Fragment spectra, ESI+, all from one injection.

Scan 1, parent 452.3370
**Main peaks (15-100%)** 81.0706 [C6H9+] 95.0861 [C7H11+] 109.1016 [C8H13+] 120.0117 162.0221 280.3000 [C19H38N+] 357.2789 [C24H37O2+]
**Other peaks (0-15%)** 93.0704 [C7H9+] 97.1017 [C7H13+] 107.0860 [C8H11+] 120.9958 121.1015 [C9H13+] 123.1171 [C9H15+] 125.0964 [C8H13O+] 135.1170 [C10H15+] 138.0221 149.1326 [C11H17+] 161.1325 [C12H17+] 180.0327 204.1747 [C14H22N+] 298.3105 [C19H40NO+] 339.2681 [C24H35O+]
C26H46NO5+; most likely C26H42O5 as [M+NH4]+. No structure assigned. Class: Steroids and steroid derivatives. This scan alone may not settle the call. Retention time: 9.6 min.
Structure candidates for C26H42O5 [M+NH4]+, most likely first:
CC(=O)OC1CC2CC(O)CCC2(C)C2CCC3(C)C(C(C)CCC(=O)O)CCC3C12 15%
CC(=O)OC1CC2C(CCC3CC(O)CCC32C)C2CCC(C(C)CCC(=O)O)C12C 10%
CC(=O)OC1CCC2(C)C(C1)CC(O)C1C2CCC2(C)C(C(C)CCC(=O)O)CCC12 3%
something else 72%

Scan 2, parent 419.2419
**Main peaks (15-100%)** 95.0861 [C7H11+] 197.0811 [C10H13O4+]
**Other peaks (0-15%)** 81.0706 [C6H9+] 83.0862 [C6H11+] 93.0705 [C7H9+] 97.1018 [C7H13+] 107.0860 [C8H11+] 109.1017 [C8H13+] 119.0859 [C9H11+] 121.1016 [C9H13+] 123.1171 [C9H15+] 133.1014 [C10H13+] 135.1171 [C10H15+] 151.1119 [C10H15O+] 181.0862 [C10H13O3+] 195.1017 [C11H15O3+] 219.1018 [C13H15O3+] 231.1018 [C14H15O3+] 235.0966 [C13H15O4+] 237.1122 [C13H17O4+] 263.1281 [C15H19O4+] 401.2317 [C24H33O5+]
C24H35O6+; most likely C24H34O6 as [M+H]+. No structure assigned. Class: Prenol lipids. Retention time: 9.6 min.
Structure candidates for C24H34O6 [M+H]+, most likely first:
COC1=C(OC)C(=O)C(CC=C(C)CCC=C(C)CCCC(C)C(=O)O)=C(C)C1=O (in silico) 11%
something else 89%

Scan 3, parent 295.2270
**Main peaks (15-100%)** 79.0549 [C6H7+] 81.0342 [C5H5O+] 81.0706 [C6H9+] 93.0705 [C7H9+] 95.0497 [C6H7O+] 95.0861 [C7H11+] 105.0704 [C8H9+] 107.0860 [C8H11+] 133.1014 [C10H13+] 147.1170 [C11H15+] 151.1120 [C10H15O+] 161.1326 [C12H17+] 277.2164 [C18H29O2+]
**Other peaks (0-15%)** 83.0862 [C6H11+] 91.0549 [C7H7+] 97.1017 [C7H13+] 109.1017 [C8H13+] 119.0860 [C9H11+] 121.1015 [C9H13+] 125.0964 [C8H13O+] 135.1171 [C10H15+] 149.1327 [C11H17+]
C18H31O3+; most likely C18H30O3 as [M+H]+. No structure assigned. Class: Fatty Acyls. Retention time: 9.6 min.

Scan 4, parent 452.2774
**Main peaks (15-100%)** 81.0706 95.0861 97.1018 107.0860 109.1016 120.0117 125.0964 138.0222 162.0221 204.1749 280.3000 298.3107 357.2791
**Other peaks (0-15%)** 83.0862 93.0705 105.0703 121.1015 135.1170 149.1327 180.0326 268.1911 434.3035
By mass alone: 149.1327 C11H17+, 135.1170 C10H15+, 125.0964 C8H13O+, 121.1015 C9H13+, 109.1016 C8H13+, 107.0860 C8H11+, 105.0703 C8H9+, 97.1018 C7H13+, 95.0861 C7H11+, 93.0705 C7H9+, 83.0862 C6H11+, 81.0706 C6H9+. Retention time: 9.6 min.

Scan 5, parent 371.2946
**Main peaks (15-100%)** 81.0705 [C6H9+] 95.0861 [C7H11+] 107.0860 [C8H11+] 109.1016 [C8H13+] 121.1015 [C9H13+] 133.1014 [C10H13+] 135.1170 [C10H15+] 147.1169 [C11H15+] 149.1326 [C11H17+] 161.1326 [C12H17+] 175.1482 [C13H19+] 215.1795 [C16H23+] 339.2683 [C24H35O+] 371.2949 [precursor]
**Other peaks (0-15%)** 93.0704 [C7H9+] 119.0858 [C9H11+] 201.1639 [C15H21+] 229.1949 [C17H25+] 235.1693 [C15H23O2+] 261.1851 [C17H25O2+] 289.2162 [C19H29O2+] 321.2578 [C24H33+]
[M+H-2H2O]+ of C25H42O4; probably Methyl Deoxycholate, COC(=O)CCC(C)C1CCC2C3CCC4CC(O)CCC4(C)C3CC(O)C12C or a near isomer. Class: Steroids and steroid derivatives. Retention time: 9.6 min.
Structure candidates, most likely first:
Methyl Deoxycholate, COC(=O)CCC(C)C1CCC2C3CCC4CC(O)CCC4(C)C3CC(O)C12C as [M+H-2H2O]+ 36%
COC(=O)CCC(C)C1CCC2C3C(O)CC4CC(O)CCC4(C)C3CCC12C as [M+H-2H2O]+ 6%
COC(=O)CCC(C)C1CCC2C3CCC4C=CCCC4(C)C3CC(O)C12C as [M+H-H2O]+ 5%
COC(=O)CCC(C)C1CCC2C3CCC4CC(O)CCC4(C)C3C(O)CC12C as [M+H-2H2O]+ 5%
CC(CCC(=O)O)C1(C)CCC2C3C(O)CC4CC(O)CCC4(C)C3CCC21C as [M+H-2H2O]+ 3%
something else 45%

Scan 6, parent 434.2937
**Main peaks (15-100%)** 89.0062 [C3H5OS+] 120.0117 [C3H6NO2S+] 122.0273 [C3H8NO2S+] 160.0428 [C6H10NO2S+] 179.0374 [C6H11O4S+] 196.0640 [C6H14NO4S+] 326.2691 [C19H36NO3+] 358.2412 [C19H36NO3S+]
**Other peaks (0-15%)** 76.0222 [C2H6NS+] 81.0706 [C6H9+] 88.0399 [C3H6NO2+] 95.0861 [C7H11+] 107.0166 [C3H7O2S+] 114.0376 [C5H8NS+] 132.0480 [C5H10NOS+] 133.0319 [C5H9O2S+] 150.0585 [C5H12NO2S+] 161.0268 [C6H9O3S+] 178.0534 [C6H12NO3S+] 256.2637 [C16H34NO+] 280.2635 [C18H34NO+] 313.2738 [C19H37O3+]
Tentatively CCCCCCCCCCCCCCCC(=O)NC(CSCC(O)CO)C(=O)O or a related isomer (C22H43NO5S, [M+H]+). Class: Carboxylic acids and derivatives. Retention time: 9.6 min.
Structure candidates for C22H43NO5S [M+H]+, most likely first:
CCCCCCCCCCCCCCCC(=O)NC(CSCC(O)CO)C(=O)O 51%
CCCCCCCCCCCCCCCC(=O)NC(CSC(CO)CO)C(=O)O 9%
something else 40%

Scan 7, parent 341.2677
**Main peaks (15-100%)** 81.0705 [C6H9+] 93.0704 [C7H9+] 95.0861 [C7H11+] 107.0860 [C8H11+] 121.1015 [C9H13+] 135.1170 [C10H15+] 149.1326 [C11H17+] 277.2163 [C18H29O2+] 309.2422 [C19H33O3+] 323.2734
**Other peaks (0-15%)** 79.0549 [C6H7+] 83.0862 [C6H11+] 90.0555 109.1016 [C8H13+] 133.1014 [C10H13+] 145.1013 [C11H13+] 147.1170 [C11H15+] 151.1119 [C10H15O+] 159.1169 [C12H15+] 161.1326 [C12H17+] 241.1952 [C18H25+] 259.2057 [C18H27O+]
C20H37O4+; most likely C20H36O4 as [M+H]+. No structure assigned. Retention time: 9.6 min.
Structure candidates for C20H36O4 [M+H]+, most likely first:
dimethyl (E)-octadec-9-enedioate, COC(=O)CCCCCCCC=CCCCCCCCC(=O)OC 35%
something else 65%

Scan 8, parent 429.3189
**Main peaks (15-100%)** 149.0963 [C10H13O+] 429.3190 [precursor]
**Other peaks (0-15%)** 81.0705 83.0862 85.1019 89.0603 93.0705 95.0861 97.1018 105.0703 107.0860 109.1016 115.0370 [C3H8NaO3+] 119.0858 121.1015 123.1172 135.1172 137.1326 159.1170 163.1119 189.1276 411.3680
C22H46NaO6+; most likely C22H46O6 as [M+Na]+. No structure assigned. Retention time: 9.7 min.

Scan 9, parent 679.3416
**Main peaks (15-100%)** 176.9926 [C3H7NaO5P+] 246.9980 [C6H9NaO7P+] 339.0456 525.3404 [C27H50NaO8+] 679.3429 [precursor]
**Other peaks (0-15%)** 81.0706 [C6H9+] 95.0863 [C7H11+] 120.9666 195.0032 [C3H9NaO6P+] 228.9875 [C6H7NaO6P+] 265.0085 [C6H11NaO8P+] 279.0248 [C7H13NaO8P+] 321.0346 349.2360 [C19H34NaO4+] 353.2299 [C18H34NaO5+] 365.2307 [C19H34NaO5+] 367.2462 [C19H36NaO5+] 507.3274 587.2967 605.3098 607.4724 661.4611
Best ion formula, uncertain: C30H57NaO13P+. Retention time: 9.7 min.

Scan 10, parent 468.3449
**Main peaks (15-100%)** 75.0448 [C3H7O2+] 85.1018 [C6H13+] 89.0604 97.1018 [C7H13+] 98.9847 [H4O4P+] 142.0266 [C2H9NO4P+] 155.0106 [C3H8O5P+] 173.0212 [C3H10O6P+] 294.3148 296.3226 314.3332 327.3260 [C21H43O2+] 425.3033 [C21H46O6P+] 450.3279
**Other peaks (0-15%)** 81.0706 [C6H9+] 83.0862 [C6H11+] 95.0863 [C7H11+] 99.1174 [C7H15+] 111.1172 [C8H15+] 124.0160 [C2H7NO3P+] 133.0863 295.3193
A weak lead: LPE O-18:0, C23H50NO6P, [M+H]+. Retention time: 9.8 min.

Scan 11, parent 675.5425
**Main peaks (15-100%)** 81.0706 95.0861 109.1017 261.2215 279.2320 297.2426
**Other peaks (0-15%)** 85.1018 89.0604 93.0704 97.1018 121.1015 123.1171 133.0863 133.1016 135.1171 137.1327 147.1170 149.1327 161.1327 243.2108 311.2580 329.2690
Formula candidates: C38H75O9+ (100% of fragment height); C37H76N2O6P+ (100% of fragment height). If right, neutral C38H74O9, [M+H]+. Assuming C38H75O9+: assigned ions: 329.2690 C19H37O4+, 311.2580 C19H35O3+, 297.2426 C18H33O3+, 279.2320 C18H31O2+, 261.2215 C18H29O+, 243.2108 C18H27+, 161.1327 C12H17+, 149.1327 C11H17+, 147.1170 C11H15+, 137.1327 C10H17+, 135.1171 C10H15+, 133.1016 C10H13+, 123.1171 C9H15+, 121.1015 C9H13+, 109.1017 C8H13+, 97.1018 C7H13+, 95.0861 C7H11+, 93.0704 C7H9+, 85.1018 C6H13+, 81.0706 C6H9+. Retention time: 9.8 min.

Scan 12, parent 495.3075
**Main peaks (15-100%)** 98.9847 [H4O4P+] 155.0105 [C3H8O5P+] 173.0211 [C3H10O6P+]
**Other peaks (0-15%)** 75.0448 [C3H7O2+] 81.0705 [C6H9+] 83.0862 [C6H11+] 85.0291 85.1018 91.0395 93.0704 95.0861 [C7H11+] 97.1017 [C7H13+] 107.0860 109.1016 [C8H13+] 111.1172 121.1014 123.1171 135.1170 229.0473 [C6H14O7P+] 247.0578 316.2927 495.3139 [precursor]
C24H48O8P+; most likely C24H47O8P as [M+H]+. No structure assigned. Class: Glycerophospholipids. Retention time: 9.8 min.

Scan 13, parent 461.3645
**Main peaks (15-100%)** 165.0912 [C10H13O2+]
**Other peaks (0-15%)** 81.0706 [C6H9+] 83.0862 95.0861 [C7H11+] 105.0703 107.0860 109.1016 [C8H13+] 119.0860 121.1014 123.1171 [C9H15+] 137.0459 137.0963 149.0962 [C10H13O+] 153.0409 163.0391 [C9H7O3+] 163.1118 [C11H15O+] 177.0911 [C11H13O2+] 191.1068 [C12H15O2+] 205.1225 [C13H17O2+] 309.2574 355.2632 443.3540 [C29H47O3+]
Tentatively 13'-carboxy-alpha-tocopherol, Cc1c(C)c2c(c(C)c1O)CCC(C)(CCCC(C)CCCC(C)CCCC(C)C(=O)O)O2 or a related isomer (C29H48O4, [M+H]+). Class: Prenol lipids. Retention time: 9.9 min.
Structure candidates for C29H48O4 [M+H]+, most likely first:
13'-carboxy-alpha-tocopherol, Cc1c(C)c2c(c(C)c1O)CCC(C)(CCCC(C)CCCC(C)CCCC(C)C(=O)O)O2 55%
something else 45%

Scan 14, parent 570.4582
**Main peaks (15-100%)** 85.1018 [C6H13+] 89.0603 [C4H9O2+] 133.0862 [C6H13O3+] 177.1124 [C8H17O4+]
**Other peaks (0-15%)** 83.0862 87.0447 [C4H7O2+] 97.1017 99.1174 [C7H15+] 111.1172 113.1329 117.0914 [C6H13O2+] 127.1484 131.0706 183.2109 [C13H27+] 221.1385 [C10H21O5+] 271.2633 [C17H35O2+] 283.1752 315.2895 327.2009 371.2278 [C16H35O9+] 553.4315 [C29H61O9+] 570.4600 [precursor]
C29H64NO9+; most likely C29H60O9 as [M+NH4]+. No structure assigned. Class: Organooxygen compounds. Retention time: 9.9 min.
Structure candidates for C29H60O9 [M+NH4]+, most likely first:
CCCCCCCCCCCCCOCCOCCOCCOCCOCCOCCOCCOCCO 24%
CCCCCCCCCCCCOCCOCCOCCOCCOCCOCCOCCOCCOC 4%
CC(C)CCCCCCCCCCOCCOCCOCCOCCOCCOCCOCCOCCO 3%
something else 69%

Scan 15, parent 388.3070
**Main peaks (15-100%)** 81.0705 [C6H9+] 95.0861 [C7H11+] 109.1016 [C8H13+] 121.1014 [C9H13+] 123.1171 [C9H15+] 261.2213 [C18H29O+] 279.2319 [C18H31O2+] 293.2116 [C18H29O3+] 297.2425 [C18H33O3+]
**Other peaks (0-15%)** 93.0704 [C7H9+] 105.0703 [C8H9+] 107.0860 [C8H11+] 133.1013 [C10H13+] 135.1170 [C10H15+] 139.1119 [C9H15O+] 145.1013 [C11H13+] 147.1169 [C11H15+] 161.1326 [C12H17+] 243.2108 [C18H27+] 275.2007 [C18H27O2+] 321.2424 [C20H33O3+] 339.2531 [C20H35O4+]
C21H42NO5+; most likely C21H38O5 as [M+NH4]+. No structure assigned. This scan alone may not settle the call. Retention time: 9.9 min.
Structure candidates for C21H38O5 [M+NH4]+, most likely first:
CCCCCCC(CC1OC1CCCCCCCC(=O)OC)OC(C)=O 12%
something else 88%

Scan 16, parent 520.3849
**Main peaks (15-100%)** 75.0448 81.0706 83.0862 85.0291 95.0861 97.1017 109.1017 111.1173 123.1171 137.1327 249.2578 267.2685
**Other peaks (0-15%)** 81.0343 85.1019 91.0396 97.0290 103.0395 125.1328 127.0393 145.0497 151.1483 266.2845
Formula candidates: C27H54NO8+ (100% of fragment height). Assuming C27H54NO8+: main product ions: 267.2685 C18H35O+, 266.2845 C18H36N+, 249.2578 C18H33+, 151.1483 C11H19+, 145.0497 C6H9O4+, 137.1327 C10H17+, 127.0393 C6H7O3+, 125.1328 C9H17+, 123.1171 C9H15+, 111.1173 C8H15+, 109.1017 C8H13+, 103.0395 C4H7O3+, 97.1017 C7H13+, 97.0290 C5H5O2+, 95.0861 C7H11+, 91.0396 C3H7O3+, 85.1019 C6H13+, 85.0291 C4H5O2+, 83.0862 C6H11+, 81.0706 C6H9+, 81.0343 C5H5O+, 75.0448 C3H7O2+. Retention time: 9.9 min.

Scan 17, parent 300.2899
**Main peaks (15-100%)** 95.0861 [C7H11+] 282.2792 [C18H36NO+] 283.2632 [C18H35O2+] 300.2899 [precursor]
**Other peaks (0-15%)** 76.0764 [C3H10NO+] 81.0706 [C6H9+] 82.0736 83.0862 [C6H11+] 85.1019 [C6H13+] 96.0886 97.1018 [C7H13+] 109.1016 [C8H13+] 111.1167 121.1013 123.1173 [C9H15+] 137.1329 141.1268 142.1297 239.2372 [C16H31O+] 246.2291 264.2400 282.2540
[M+H]+ of C18H37NO2; probably Palmitoylethanolamide, CCCCCCCCCCCCCCCC(=O)NCCO or a near isomer. Class: Organonitrogen compounds. Retention time: 10.0 min.
Structure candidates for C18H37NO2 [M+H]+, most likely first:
Palmitoylethanolamide, CCCCCCCCCCCCCCCC(=O)NCCO 76%
2-aminoethyl hexadecanoate, CCCCCCCCCCCCCCCC(=O)OCCN 4%
something else 20%

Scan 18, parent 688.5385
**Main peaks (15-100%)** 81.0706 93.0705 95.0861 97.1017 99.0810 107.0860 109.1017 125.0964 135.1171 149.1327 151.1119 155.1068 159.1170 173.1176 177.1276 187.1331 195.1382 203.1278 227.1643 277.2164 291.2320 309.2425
Formula candidates: C38H74NO9+ (100% of fragment height). By mass alone: 173.1176 C9H17O3+, 159.1170 C12H15+, 151.1119 C10H15O+, 149.1327 C11H17+, 135.1171 C10H15+, 125.0964 C8H13O+, 109.1017 C8H13+, 107.0860 C8H11+, 99.0810 C6H11O+, 97.1017 C7H13+, 95.0861 C7H11+, 93.0705 C7H9+, 81.0706 C6H9+. Retention time: 10.0 min.

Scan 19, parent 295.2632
**Main peaks (15-100%)** 81.0705 [C6H9+] 83.0862 [C6H11+] 93.0704 [C7H9+] 95.0861 [C7H11+] 97.1017 [C7H13+] 105.0703 [C8H9+] 107.0860 [C8H11+] 109.1016 [C8H13+] 111.1172 [C8H15+] 119.0858 [C9H11+] 121.1015 [C9H13+] 123.1171 [C9H15+] 133.1013 [C10H13+] 135.1170 [C10H15+] 147.1169 [C11H15+] 149.1326 [C11H17+] 161.1326 [C12H17+] 163.1482 [C12H19+] 175.1483 189.1639 245.2264 [C18H29+] 263.2370 [C18H31O+]
C19H35O2+; most likely C19H34O2 as [M+H]+. No structure assigned. Class: Fatty Acyls. Retention time: 10.1 min.

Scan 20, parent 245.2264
**Main peaks (15-100%)** 81.0706 [C6H9+] 95.0861 [C7H11+] 121.1016 [C9H13+] 133.1015 [C10H13+] 142.0324 147.1170 [C11H15+] 149.1327 [C11H17+] 161.1327 [C12H17+] 163.1483 [C12H19+] 175.1484 [C13H19+] 245.2266 [precursor]
**Other peaks (0-15%)** 79.0549 [C6H7+] 91.0548 [C7H7+] 93.0705 [C7H9+] 105.0704 [C8H9+] 107.0861 [C8H11+] 109.1017 [C8H13+] 119.0860 [C9H11+] 123.1172 [C9H15+] 135.1171 [C10H15+] 170.0271 189.1640 [C14H21+]
Ion formula C18H29+; adduct and structure open. Retention time: 10.1 min.
Structure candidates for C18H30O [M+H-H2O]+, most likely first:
octadeca-7,9,12,15-tetraen-6-ol, CCC=CCC=CCC=CC=CC(O)CCCCC 26%
octadeca-3,6,10,12-tetraen-9-ol, CCC=CCC=CCC(O)C=CC=CCCCCC 6%
octadeca-4,6,9,12-tetraen-3-ol, CCCCCC=CCC=CCC=CC=CC(O)CC 4%
something else 64%

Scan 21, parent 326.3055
**Main peaks (15-100%)** 95.0861 [C7H11+] 308.2948 [C20H38NO+] 309.2789 [C20H37O2+] 326.3056 [precursor]
**Other peaks (0-15%)** 79.0550 [C6H7+] 81.0706 [C6H9+] 83.0862 [C6H11+] 85.1013 93.0705 [C7H9+] 97.0652 [C6H9O+] 97.1017 [C7H13+] 107.0860 [C8H11+] 109.1017 [C8H13+] 111.0808 [C7H11O+] 111.1174 [C8H15+] 121.1015 [C9H13+] 123.1172 [C9H15+] 135.1171 [C10H15+] 149.1328 [C11H17+] 163.1476 [C12H19+] 247.2422 [C18H31+] 265.2528 [C18H33O+]
A weak lead: NAE 18:1, C20H39NO2, [M+H]+. Retention time: 10.1 min.

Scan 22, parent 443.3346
**Main peaks (15-100%)** 151.0755 [C9H11O2+] 443.3347 [precursor]
**Other peaks (0-15%)** 81.0706 [C6H9+] 95.0861 [C7H11+] 97.1017 107.0860 109.1016 [C8H13+] 121.1016 123.0807 123.1172 135.1169 149.0963 149.1325 163.0756 163.1482 165.0912 [C10H13O2+] 177.0911 179.0704 191.1068 205.1225 237.1850 [C15H25O2+] 425.2985
C23H48NaO6+; most likely C23H48O6 as [M+Na]+. No structure assigned. Another ion of the same compound would help confirm this. Retention time: 10.1 min.

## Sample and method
Sample origin: Mus musculus
Acquired on: Q Exactive
Preparation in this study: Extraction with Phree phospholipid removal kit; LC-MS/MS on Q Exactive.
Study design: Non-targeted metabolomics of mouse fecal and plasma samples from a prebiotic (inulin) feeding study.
Material: feces
Treatment: inulin prebiotic
Extract: Phree phospholipid removal kit
Dataset: Plasma and Fecal Samples
